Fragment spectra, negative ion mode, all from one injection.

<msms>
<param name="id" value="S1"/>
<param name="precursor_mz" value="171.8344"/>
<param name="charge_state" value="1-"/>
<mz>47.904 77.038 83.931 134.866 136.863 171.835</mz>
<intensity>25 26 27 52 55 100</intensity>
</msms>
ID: Likely inorganic or metal-containing ion. Confidence 0.80. Eluted at 481 s. CE 77.

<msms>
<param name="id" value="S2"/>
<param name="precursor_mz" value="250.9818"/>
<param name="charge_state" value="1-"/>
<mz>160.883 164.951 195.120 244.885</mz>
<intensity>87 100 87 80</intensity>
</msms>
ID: Likely inorganic or metal-containing ion. Confidence 0.65. Eluted at 614 s. CE 77.

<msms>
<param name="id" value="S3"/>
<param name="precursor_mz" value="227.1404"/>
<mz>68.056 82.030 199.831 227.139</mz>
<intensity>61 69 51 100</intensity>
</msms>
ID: Ion formula probably C11H19N2O3-. The spectrum may be mixed. Eluted at 266 s. CE 77.

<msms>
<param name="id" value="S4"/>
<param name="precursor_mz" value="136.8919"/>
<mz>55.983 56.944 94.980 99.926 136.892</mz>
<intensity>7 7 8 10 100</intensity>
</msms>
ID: Likely inorganic or metal-containing ion. Confidence 0.65. The spectrum may be mixed. Eluted at 523 s. CE 77.

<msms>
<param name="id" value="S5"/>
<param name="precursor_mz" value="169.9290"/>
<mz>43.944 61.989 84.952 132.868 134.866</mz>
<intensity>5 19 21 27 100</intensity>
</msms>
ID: Likely inorganic or metal-containing ion. Confidence 0.80. The spectrum may be mixed. Eluted at 150 s. CE 77.

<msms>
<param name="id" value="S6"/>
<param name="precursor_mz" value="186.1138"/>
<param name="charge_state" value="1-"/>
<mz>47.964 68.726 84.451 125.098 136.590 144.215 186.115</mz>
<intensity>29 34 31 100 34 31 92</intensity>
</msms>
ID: Composition C9H16NO3-; not identified further. A better scan would help confirm this. Eluted at 233 s. CE 77.

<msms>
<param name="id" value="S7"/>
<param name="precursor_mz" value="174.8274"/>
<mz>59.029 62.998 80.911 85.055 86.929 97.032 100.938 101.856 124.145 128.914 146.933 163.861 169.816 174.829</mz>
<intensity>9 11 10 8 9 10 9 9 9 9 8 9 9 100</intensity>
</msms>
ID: Likely inorganic or metal-containing ion. Confidence 0.65. Eluted at 522 s. CE 77.

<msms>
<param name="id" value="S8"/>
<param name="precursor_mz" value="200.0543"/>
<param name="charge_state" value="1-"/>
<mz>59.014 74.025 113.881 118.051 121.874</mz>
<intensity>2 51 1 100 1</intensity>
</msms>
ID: No confident match or formula. Eluted at 549 s. CE 77.

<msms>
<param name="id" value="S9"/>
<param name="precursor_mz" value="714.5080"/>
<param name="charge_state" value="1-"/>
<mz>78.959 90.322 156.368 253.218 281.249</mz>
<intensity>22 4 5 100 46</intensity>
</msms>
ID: Ion C39H73NO8P-, likely [M-H]- of C39H74NO8P; structure open. Likely class: Glycerophospholipids. Confidence 0.99. Eluted at 244 s. CE 77.
Annotated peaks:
- 281.249 C18H33O2-
- 253.218 C16H29O2-
- 78.959 O3P-

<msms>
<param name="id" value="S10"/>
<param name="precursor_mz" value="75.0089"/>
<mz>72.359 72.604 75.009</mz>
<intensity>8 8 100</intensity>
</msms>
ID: Ion formula probably C2H3O3-. A better scan would help confirm this. Eluted at 499 s. CE 77.

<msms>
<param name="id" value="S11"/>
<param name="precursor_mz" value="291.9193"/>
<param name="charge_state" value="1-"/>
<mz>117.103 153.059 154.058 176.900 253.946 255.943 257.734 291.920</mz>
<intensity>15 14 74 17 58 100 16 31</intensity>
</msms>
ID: Precursor loses HCl to 255.943. Eluted at 374 s. CE 77.

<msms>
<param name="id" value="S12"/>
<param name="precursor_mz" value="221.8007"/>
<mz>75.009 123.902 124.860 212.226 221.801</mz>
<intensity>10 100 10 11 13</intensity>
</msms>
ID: Likely inorganic or metal-containing ion. Confidence 0.65. Eluted at 361 s. CE 77.

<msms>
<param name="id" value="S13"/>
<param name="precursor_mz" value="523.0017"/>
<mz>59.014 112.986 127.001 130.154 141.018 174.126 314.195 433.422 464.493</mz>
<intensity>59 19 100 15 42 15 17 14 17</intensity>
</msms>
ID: Probably not a sample metabolite as such: salt cluster ion, C12H15O12F3Na5-. Confidence 0.80. Eluted at 534 s. CE 77.

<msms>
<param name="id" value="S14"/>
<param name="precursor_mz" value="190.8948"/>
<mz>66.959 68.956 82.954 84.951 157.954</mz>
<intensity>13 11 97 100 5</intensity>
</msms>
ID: Likely inorganic or metal-containing ion. Confidence 0.80. Eluted at 146 s. CE 77.

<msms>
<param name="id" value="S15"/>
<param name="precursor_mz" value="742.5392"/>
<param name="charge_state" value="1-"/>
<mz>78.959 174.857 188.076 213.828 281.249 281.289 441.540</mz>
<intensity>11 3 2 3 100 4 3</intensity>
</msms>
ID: Ion C41H77NO8P-, likely [M-H]- of C41H78NO8P; structure open. Likely class: Glycerophospholipids. Confidence 0.96. Eluted at 203 s. CE 77.
Annotated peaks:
- 281.249 C18H33O2-
- 78.959 O3P-

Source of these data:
Organism or sample type: Escherichia coli
MS platform: Thermo Orbitrap Exploris 240
Run details: time: 4 h; material: bacterial cell pellet; dose: 4x MIC; strain: clinical isolate
Study: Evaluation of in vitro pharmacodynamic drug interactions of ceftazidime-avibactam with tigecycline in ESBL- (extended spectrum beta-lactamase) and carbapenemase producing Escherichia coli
